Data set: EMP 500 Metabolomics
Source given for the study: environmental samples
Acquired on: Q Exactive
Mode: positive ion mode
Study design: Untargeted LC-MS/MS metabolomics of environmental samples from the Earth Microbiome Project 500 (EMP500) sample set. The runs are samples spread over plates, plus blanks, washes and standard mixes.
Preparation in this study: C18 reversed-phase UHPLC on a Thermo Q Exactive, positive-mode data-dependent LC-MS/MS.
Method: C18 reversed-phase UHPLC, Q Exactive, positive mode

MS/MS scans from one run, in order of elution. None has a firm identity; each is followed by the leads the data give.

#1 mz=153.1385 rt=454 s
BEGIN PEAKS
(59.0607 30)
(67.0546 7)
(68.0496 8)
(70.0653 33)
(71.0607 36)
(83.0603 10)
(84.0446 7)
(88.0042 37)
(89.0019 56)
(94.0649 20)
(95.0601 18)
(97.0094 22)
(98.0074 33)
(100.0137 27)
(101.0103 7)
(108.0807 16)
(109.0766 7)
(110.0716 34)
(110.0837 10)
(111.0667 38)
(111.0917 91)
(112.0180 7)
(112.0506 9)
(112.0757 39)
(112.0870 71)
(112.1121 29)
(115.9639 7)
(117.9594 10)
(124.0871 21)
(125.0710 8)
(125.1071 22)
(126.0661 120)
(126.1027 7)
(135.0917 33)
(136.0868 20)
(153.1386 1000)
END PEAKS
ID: Best ion formula, uncertain: C9H17N2+.

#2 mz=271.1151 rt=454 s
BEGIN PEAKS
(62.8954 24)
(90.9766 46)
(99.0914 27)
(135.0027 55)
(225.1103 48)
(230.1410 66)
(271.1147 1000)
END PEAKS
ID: Likely inorganic or metal-containing ion. A better scan would help confirm this. (p = 0.78)

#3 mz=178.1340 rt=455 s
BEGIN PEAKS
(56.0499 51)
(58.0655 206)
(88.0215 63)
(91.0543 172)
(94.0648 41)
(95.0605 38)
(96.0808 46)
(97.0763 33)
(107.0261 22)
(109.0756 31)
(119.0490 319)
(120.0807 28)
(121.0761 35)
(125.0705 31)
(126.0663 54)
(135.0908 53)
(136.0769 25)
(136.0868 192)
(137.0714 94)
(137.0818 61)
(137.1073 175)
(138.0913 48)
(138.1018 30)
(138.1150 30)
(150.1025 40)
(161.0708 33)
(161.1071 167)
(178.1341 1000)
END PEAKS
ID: Best ion formula, uncertain: C10H16N3+. A better scan would help confirm this. (p = 0.76).
Annotated peaks: 56.0499: C3H6N+; 58.0655: C3H8N+; 91.0543: C7H7+ (loss of C3H9N3); 94.0648: C6H8N+ (loss of C4H8N2); 95.0605: C5H7N2+ (loss of C5H9N); 96.0808: C6H10N+ (loss of C4H6N2); 97.0763: C5H9N2+ (loss of C5H7N); 109.0756: C6H9N2+ (loss of C4H7N); 120.0807: C8H10N+ (loss of C2H6N2); 121.0761: C7H9N2+ (loss of C3H7N); 135.0908: C8H11N2+ (loss of C2H5N); 136.0868: C7H10N3+ (loss of C3H6); 137.1073: C8H13N2+ (loss of C2H3N); 138.1018: C7H12N3+ (loss of C3H4); 150.1025: C8H12N3+ (loss of C2H4); 161.1071: C10H13N2+ (loss of NH3); 178.1341: precursor

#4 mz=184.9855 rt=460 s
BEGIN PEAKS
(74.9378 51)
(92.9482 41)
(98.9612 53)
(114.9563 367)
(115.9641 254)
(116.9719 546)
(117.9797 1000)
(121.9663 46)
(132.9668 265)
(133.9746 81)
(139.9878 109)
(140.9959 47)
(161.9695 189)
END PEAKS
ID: Likely inorganic or metal-containing ion. (p = 0.80)

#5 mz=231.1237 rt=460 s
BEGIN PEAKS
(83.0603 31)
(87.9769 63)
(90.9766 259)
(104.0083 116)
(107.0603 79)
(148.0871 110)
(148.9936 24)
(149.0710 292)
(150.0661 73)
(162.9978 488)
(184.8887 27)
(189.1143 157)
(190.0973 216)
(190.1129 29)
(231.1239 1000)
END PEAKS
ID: The ion is C12H15N4O+. A better scan would help confirm this. (p = 0.97).
Annotated peaks: 83.0603: C4H7N2+; 107.0603: C6H7N2+; 148.0871: C8H10N3+ (loss of C4H5NO); 149.0710: C8H9N2O+ (loss of C4H6N2); 150.0661: C7H8N3O+ (loss of C5H7N); 189.1143: C10H13N4+ (loss of C2H2O); 190.0973: C10H12N3O+ (loss of C2H3N); 231.1239: precursor

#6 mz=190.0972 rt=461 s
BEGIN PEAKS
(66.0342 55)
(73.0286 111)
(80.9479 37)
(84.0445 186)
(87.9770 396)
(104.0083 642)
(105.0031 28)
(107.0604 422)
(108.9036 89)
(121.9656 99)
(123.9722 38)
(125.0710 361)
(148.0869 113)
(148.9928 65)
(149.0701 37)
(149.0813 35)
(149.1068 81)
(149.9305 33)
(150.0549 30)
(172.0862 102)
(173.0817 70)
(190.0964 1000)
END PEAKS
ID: Best ion formula, uncertain: C10H12N3O+.

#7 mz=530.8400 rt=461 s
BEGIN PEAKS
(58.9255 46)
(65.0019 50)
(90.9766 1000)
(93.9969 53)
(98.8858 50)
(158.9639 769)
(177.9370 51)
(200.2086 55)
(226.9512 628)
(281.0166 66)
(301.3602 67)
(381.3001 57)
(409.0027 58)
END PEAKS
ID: Likely salt cluster ion: C5H9O12Cl2Na7K+. (p = 0.85)

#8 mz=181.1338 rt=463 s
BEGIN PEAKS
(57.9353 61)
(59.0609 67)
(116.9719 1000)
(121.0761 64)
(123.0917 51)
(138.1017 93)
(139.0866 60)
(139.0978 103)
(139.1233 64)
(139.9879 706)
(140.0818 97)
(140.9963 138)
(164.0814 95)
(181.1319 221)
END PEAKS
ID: Low-mass fragments fit 139.1233 C8H15N2+, 139.0978 C6H11N4+, 139.0866 C7H11N2O+, 123.0917 C7H11N2+, 121.0761 C7H9N2+, 59.0609 C2H7N2+.

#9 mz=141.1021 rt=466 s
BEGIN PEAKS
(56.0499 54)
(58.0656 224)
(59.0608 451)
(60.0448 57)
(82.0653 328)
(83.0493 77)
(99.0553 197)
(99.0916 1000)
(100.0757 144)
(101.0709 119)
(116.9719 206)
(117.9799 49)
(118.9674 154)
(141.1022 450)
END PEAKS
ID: Likely formula C7H12N2O ([M+H]+, ion C7H13N2O+). (p = 0.82).
Annotated peaks: 56.0499: C3H6N+ (loss of C4H7NO); 58.0656: C3H8N+ (loss of C4H5NO); 59.0608: C2H7N2+ (loss of C5H6O); 60.0448: C2H6NO+ (loss of C5H7N); 82.0653: C5H8N+ (loss of C2H5NO); 83.0493: C5H7O+ (loss of C2H6N2); 99.0553: C4H7N2O+ (loss of C3H6); 99.0916: C5H11N2+ (loss of C2H2O); 100.0757: C5H10NO+ (loss of C2H3N); 101.0709: C4H9N2O+ (loss of C3H4); 141.1022: precursor

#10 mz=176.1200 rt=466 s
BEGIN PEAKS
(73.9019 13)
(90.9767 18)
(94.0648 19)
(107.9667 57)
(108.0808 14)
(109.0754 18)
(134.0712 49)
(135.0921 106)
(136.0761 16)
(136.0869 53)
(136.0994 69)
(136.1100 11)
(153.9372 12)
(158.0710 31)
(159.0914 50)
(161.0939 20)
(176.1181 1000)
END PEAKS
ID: Best ion formula, uncertain: C10H14N3+. (p = 0.89).
Annotated peaks: 94.0648: C6H8N+ (loss of C4H6N2); 108.0808: C7H10N+ (loss of C3H4N2); 109.0754: C6H9N2+ (loss of C4H5N); 134.0712: C7H8N3+ (loss of C3H6); 135.0921: C8H11N2+ (loss of C2H3N); 136.0869: C7H10N3+ (loss of C3H4); 136.0994: C8H12N2+•; 159.0914: C10H11N2+ (loss of NH3); 161.0939: C9H11N3+•; 176.1181: precursor

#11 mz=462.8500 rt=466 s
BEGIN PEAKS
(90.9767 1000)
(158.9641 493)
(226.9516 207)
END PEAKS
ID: Likely salt cluster ion: C4H8O10Cl2Na6K+. (p = 0.87)

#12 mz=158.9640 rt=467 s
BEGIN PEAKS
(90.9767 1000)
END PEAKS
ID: Likely inorganic or metal-containing ion. (p = 0.80)

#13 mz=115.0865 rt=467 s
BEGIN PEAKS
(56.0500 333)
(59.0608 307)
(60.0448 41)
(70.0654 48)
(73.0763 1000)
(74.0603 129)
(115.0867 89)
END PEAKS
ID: Likely formula C5H10N2O ([M+H]+, ion C5H11N2O+). (p = 0.90).
Annotated peaks: 56.0500: C3H6N+ (loss of C2H5NO); 59.0608: C2H7N2+ (loss of C3H4O); 60.0448: C2H6NO+ (loss of C3H5N); 70.0654: C4H8N+ (loss of CH3NO); 73.0763: C3H9N2+ (loss of C2H2O); 74.0603: C3H8NO+ (loss of C2H3N); 115.0867: precursor
Candidates for C5H10N2O [M+H]+, with the chance of each: N-(1-aminopropylidene)acetamide, CCC(N)=NC(C)=O: 0.10; N-ethanimidoyl-N-methylacetamide, CC(=N)N(C)C(C)=O: 0.05; none of these: 0.85

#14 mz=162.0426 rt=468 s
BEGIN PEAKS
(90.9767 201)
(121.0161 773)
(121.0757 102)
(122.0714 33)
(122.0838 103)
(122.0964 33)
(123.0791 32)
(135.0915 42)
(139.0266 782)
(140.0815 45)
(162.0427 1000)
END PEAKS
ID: No annotation.

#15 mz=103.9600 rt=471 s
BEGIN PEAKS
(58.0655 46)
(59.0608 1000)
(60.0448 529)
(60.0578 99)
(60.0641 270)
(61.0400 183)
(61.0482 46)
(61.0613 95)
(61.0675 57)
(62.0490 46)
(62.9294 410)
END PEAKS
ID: No confident match or formula.

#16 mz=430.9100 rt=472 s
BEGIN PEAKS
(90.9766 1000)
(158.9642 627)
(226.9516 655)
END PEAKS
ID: Likely inorganic or metal-containing ion. (p = 0.80)
